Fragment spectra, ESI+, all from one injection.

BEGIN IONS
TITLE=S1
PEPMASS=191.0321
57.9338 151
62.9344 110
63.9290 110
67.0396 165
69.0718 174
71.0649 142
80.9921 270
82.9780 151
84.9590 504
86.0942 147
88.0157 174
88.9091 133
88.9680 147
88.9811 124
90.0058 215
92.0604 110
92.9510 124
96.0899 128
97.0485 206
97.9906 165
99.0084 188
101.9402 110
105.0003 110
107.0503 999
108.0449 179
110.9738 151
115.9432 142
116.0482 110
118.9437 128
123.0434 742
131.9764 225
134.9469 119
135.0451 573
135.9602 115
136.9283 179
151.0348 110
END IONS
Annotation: Best ion formula, uncertain: C8H8NaO4+. Some main peaks are unassigned, so the spectrum may be mixed. RT = 1.2 min

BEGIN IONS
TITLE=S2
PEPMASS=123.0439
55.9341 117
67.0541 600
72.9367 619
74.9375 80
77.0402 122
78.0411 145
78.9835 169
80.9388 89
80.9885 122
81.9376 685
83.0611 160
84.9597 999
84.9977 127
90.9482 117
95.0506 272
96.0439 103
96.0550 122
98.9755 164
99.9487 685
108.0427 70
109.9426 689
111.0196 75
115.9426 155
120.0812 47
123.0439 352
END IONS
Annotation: Best ion formula, uncertain: C7H7O2+. Some main peaks are unassigned, so the spectrum may be mixed. RT = 1.3 min

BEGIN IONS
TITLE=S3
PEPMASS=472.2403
70.0653 999 C4H8N+
72.0792 91
84.0447 240 C4H6NO+
101.0729 72
115.0859 227
118.0875 93 C5H12NO2+
122.0595 66
130.0499 780 C5H8NO3+
131.0507 70
179.0165 132
181.0001 66
195.0764 142 C9H11N2O3+
198.1235 329 C9H16N3O2+
199.0084 94
199.1253 72
207.0132 70
225.0222 91
225.0409 111
226.1182 538 C10H16N3O3+
227.1182 117 C14H15N2O+
229.1223 149 C15H17O2+
230.1168 159
241.0801 159
242.0485 238
244.0395 74
258.1100 132 C10H16N3O5+
268.9913 93
273.0267 70
282.9402 68
283.9057 70
308.0556 145
322.0334 91
339.1644 79
355.1622 247 C15H23N4O6+
357.1709 117 C19H23N3O4+•
362.8670 70
END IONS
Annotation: Best ion formula, uncertain: C20H34N5O8+. RT = 1.1 min

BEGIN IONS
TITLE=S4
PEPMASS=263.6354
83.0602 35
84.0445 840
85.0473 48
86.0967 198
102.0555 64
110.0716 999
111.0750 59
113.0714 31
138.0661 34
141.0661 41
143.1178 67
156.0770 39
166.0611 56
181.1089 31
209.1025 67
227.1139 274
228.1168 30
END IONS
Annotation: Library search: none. No formula scored well. RT = 1.0 min

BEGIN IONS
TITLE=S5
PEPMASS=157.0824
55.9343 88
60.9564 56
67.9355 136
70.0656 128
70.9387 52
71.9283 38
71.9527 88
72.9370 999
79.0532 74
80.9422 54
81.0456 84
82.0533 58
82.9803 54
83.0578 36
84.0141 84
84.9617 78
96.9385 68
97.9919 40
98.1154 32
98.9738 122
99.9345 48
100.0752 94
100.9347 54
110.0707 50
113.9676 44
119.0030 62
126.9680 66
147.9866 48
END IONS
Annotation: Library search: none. No formula scored well. RT = 1.3 min

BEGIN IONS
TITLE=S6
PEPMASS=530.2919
70.0293 57 C3H4NO+
72.0807 604 C4H10N+
86.0978 209 C5H12N+
87.0540 85
87.1003 56
101.0700 106
129.1035 156 C6H13N2O+
130.0479 54
133.0612 100 C4H9N2O3+
147.0764 390 C5H11N2O3+
157.0972 131 C7H13N2O2+
171.1126 220 C8H15N2O2+
172.1178 77
199.0703 54
202.0826 125 C7H12N3O4+
214.1207 68
216.0979 104 C8H14N3O4+
225.1585 82
226.0829 225
227.0661 182 C9H11N2O5+
242.1887 58
243.1082 102
244.0938 908
261.1206 999 C9H17N4O5+
262.1198 123 C13H16N3O3+
270.1812 139 C13H24N3O3+
271.1398 166
289.1495 89
339.2008 123
343.1642 127
356.2306 83
360.1838 91
384.2218 162 C12H30N7O7+
384.2548 56
417.2131 65
513.2589 71
END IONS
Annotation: [M+H]+ of C22H39N7O8; a weak lead is CCC(C)C(N)C(=O)NCC(=O)NC(C(=O)NC(CC(N)=O)C(=O)NC(CCC(N)=O)C(=O)O)C(C)C or something close to it. RT = 1.3 min.
Structure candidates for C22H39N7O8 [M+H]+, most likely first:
- CCC(C)C(N)C(=O)NCC(=O)NC(C(=O)NC(CC(N)=O)C(=O)NC(CCC(N)=O)C(=O)O)C(C)C: 0.11
- CC(C)CC(N)C(=O)NCC(=O)NC(C(=O)NC(CC(N)=O)C(=O)NC(CCC(N)=O)C(=O)O)C(C)C (in silico): 0.03
- other: 0.86

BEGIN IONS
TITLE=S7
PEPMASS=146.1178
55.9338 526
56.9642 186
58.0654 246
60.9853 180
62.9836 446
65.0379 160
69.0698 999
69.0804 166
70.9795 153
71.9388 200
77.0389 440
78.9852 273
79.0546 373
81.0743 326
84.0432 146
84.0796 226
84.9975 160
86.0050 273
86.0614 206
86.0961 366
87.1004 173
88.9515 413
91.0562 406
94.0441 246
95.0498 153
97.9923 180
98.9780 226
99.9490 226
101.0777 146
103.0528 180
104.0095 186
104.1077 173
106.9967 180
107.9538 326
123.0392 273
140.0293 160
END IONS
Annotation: Ion formula C7H16NO2+; adduct and structure open. Some main peaks are unassigned, so the spectrum may be mixed. RT = 1.2 min

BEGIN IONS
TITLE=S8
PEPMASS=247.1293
67.0511 61
69.0703 228 C5H9+
70.0279 358 C3H4NO+
70.0652 95 C4H8N+
73.0373 61
84.9599 99
85.0400 137 C3H5N2O+
86.0350 65
86.0973 999 C5H12N+
87.0551 72 C3H7N2O+
88.0399 434 C3H6NO2+
96.0807 166 C6H10N+
98.0256 89
100.9912 61
101.9531 61
110.0245 327 C5H4NO2+
112.0771 65 C6H10NO+
112.1112 67
112.9911 67
113.1078 805 C6H13N2+
114.0935 80
114.9884 61
123.0429 223
124.0470 105
124.9738 76
125.0268 84
126.9872 101
132.0986 110
141.1021 120 C7H13N2O+
146.9963 80
149.0730 91
153.0369 103
156.1015 112 C8H14NO2+ (loss of C2H5NO3)
166.0863 122 C9H12NO2+ (loss of CH7NO3)
167.8569 61
238.9837 67
END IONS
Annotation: Ion C10H19N2O5+, likely [M+H]+ of C10H18N2O5; structure open. Likely class: Carboxylic acids and derivatives. RT = 1.2 min.
Structure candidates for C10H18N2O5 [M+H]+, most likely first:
- aspartylleucine, CC(C)CC(NC(=O)C(N)CC(=O)O)C(=O)O: 0.14
- Asp-Ile, CCC(C)C(NC(=O)C(N)CC(=O)O)C(=O)O: 0.13
- Leu-Asp, CC(C)CC(N)C(=O)NC(CC(=O)O)C(=O)O: 0.05
- 2-[(2-amino-3-carboxypropanoyl)amino]hexanoic acid, CCCCC(NC(=O)C(N)CC(=O)O)C(=O)O: 0.05
- other: 0.63

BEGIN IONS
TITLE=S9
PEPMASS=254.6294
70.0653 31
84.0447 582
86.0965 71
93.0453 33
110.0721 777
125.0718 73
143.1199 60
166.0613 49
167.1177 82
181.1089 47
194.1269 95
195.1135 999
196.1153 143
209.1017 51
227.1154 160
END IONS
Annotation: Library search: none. No formula scored well. RT = 1.0 min

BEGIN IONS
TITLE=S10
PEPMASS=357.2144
70.0653 999 C4H8N+
72.0787 32
84.0446 80 C4H6NO+
84.0805 58 C5H10N+
86.0969 392 C5H12N+
87.0991 47
101.0694 31
116.0695 46
130.0499 199 C5H8NO3+
131.0035 49
131.0529 32
131.1037 32
143.0396 32
145.0416 35
147.0769 682 C5H11N2O3+
148.0609 39
148.0790 54
152.9932 47
155.0158 48
156.0752 30
157.0785 37
160.0969 33
164.9825 34
169.0995 33
183.1500 153 C10H19N2O+
205.9590 41
221.0268 31
222.9869 38
226.1255 35
227.1031 98 C10H15N2O4+
231.0999 38
244.1281 479
245.1283 76 C14H17N2O2+
263.0841 37
275.1185 36
323.1626 31
END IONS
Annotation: [M+H]+ of C16H28N4O5; a weak lead is Ile-Pro-Gln, CCC(C)C(N)C(=O)N1CCCC1C(=O)NC(CCC(N)=O)C(=O)O or something close to it. RT = 1.1 min.
Structure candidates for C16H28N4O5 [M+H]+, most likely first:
- Leu-Pro-Gln, CC(C)CC(N)C(=O)N1CCCC1C(=O)NC(CCC(N)=O)C(=O)O: 0.24
- Ile-Pro-Gln, CCC(C)C(N)C(=O)N1CCCC1C(=O)NC(CCC(N)=O)C(=O)O: 0.15
- other: 0.61

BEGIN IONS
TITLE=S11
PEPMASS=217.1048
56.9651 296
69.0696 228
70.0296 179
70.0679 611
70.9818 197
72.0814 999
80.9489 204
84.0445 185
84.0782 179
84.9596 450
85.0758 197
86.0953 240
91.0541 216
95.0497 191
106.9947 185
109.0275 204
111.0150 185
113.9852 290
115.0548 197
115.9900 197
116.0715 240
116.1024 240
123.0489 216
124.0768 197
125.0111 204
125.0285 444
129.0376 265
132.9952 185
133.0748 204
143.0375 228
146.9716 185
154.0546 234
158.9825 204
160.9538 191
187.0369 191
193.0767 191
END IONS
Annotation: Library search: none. No formula scored well. Low-mass fragments fit 115.0548 C9H7+, 91.0541 C7H7+, 85.0758 C4H9N2+, 84.0445 C4H6NO+, 72.0814 C4H10N+, 69.0696 C5H9+. RT = 1.1 min

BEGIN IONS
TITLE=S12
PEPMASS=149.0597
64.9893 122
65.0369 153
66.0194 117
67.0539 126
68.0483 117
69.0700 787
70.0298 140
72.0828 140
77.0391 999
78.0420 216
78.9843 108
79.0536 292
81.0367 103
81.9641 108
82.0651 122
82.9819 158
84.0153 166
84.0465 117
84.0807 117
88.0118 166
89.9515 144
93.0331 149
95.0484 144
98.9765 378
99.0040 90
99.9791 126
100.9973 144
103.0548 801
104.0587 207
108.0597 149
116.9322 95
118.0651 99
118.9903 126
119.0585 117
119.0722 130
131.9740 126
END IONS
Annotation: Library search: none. No formula scored well. Precursor loses CH2O2 to 103.0548. Low-mass fragments fit 103.0548 C8H7+, 84.0807 C5H10N+, 77.0391 C6H5+, 69.0700 C5H9+, 67.0539 C5H7+. RT = 1.1 min

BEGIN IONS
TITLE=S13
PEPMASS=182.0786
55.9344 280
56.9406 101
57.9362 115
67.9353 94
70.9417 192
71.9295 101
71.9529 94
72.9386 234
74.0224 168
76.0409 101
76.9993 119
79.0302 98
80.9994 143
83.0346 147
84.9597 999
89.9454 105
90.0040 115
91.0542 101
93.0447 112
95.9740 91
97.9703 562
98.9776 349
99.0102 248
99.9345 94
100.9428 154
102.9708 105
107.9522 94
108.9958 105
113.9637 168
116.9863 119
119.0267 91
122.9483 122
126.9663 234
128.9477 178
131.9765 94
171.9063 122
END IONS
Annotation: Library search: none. No formula scored well. RT = 1.1 min

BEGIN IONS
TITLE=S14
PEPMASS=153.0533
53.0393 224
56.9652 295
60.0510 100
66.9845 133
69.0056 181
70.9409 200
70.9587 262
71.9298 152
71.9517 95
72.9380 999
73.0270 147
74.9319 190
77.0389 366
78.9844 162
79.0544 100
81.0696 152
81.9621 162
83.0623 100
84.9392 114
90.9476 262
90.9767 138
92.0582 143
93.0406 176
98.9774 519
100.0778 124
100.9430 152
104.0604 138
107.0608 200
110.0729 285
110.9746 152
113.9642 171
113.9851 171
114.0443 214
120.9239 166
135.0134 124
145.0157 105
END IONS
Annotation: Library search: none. No formula scored well. Low-mass fragments fit 107.0608 C6H7N2+, 81.0696 C6H9+, 79.0544 C6H7+, 77.0389 C6H5+, 53.0393 C4H5+. RT = 1.1 min

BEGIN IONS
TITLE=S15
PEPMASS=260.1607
80.9457 94
82.9831 75
83.0590 224
84.0453 999 C4H6NO+
84.9601 130
85.0284 81 C4H5O2+
85.0501 64
86.0967 869 C5H12N+
87.1016 64
95.0493 70 C6H7O+
100.9318 72
101.9402 64
102.0573 62
110.0743 196
113.9575 79
120.0821 70 C8H10N+
121.0754 79 C7H9N2+
128.0717 75 C6H10NO2+
131.0016 185
132.1011 245
138.9197 68
140.0693 77
140.9613 72
141.9574 64
142.0184 64
142.0763 70
158.9724 121
159.0434 60
167.0665 64
173.0289 72
173.0458 102
188.0376 60
201.8682 66
242.1496 81 C11H20N3O3+ (loss of H2O)
243.9941 60
254.8857 64
END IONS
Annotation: Ion C11H22N3O4+, likely [M+H]+ of C11H21N3O4; structure open. RT = 1.3 min

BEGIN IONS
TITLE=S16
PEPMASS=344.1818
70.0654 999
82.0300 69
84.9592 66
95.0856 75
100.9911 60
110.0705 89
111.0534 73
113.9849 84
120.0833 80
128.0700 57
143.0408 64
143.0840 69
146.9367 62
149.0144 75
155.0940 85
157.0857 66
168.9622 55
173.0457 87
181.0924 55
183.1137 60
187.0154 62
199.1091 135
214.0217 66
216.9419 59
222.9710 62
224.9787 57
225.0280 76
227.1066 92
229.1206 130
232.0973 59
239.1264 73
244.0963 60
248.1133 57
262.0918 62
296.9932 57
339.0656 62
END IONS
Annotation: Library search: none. Tentative formulas, best first: C15H26N3O6+ 0.17. Low-mass fragments fit 95.0856 C7H11+, 82.0300 C4H4NO+, 70.0654 C4H8N+. RT = 1.2 min

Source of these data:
Species: Penicillium camemberti
MS platform: impact
Sample: strain: SAM3; treatment: monoculture (no partner); medium: cheese curd agar
Data set: Fungi IKproject pooledbiologicalreplicates MS2
Keywords: fungi
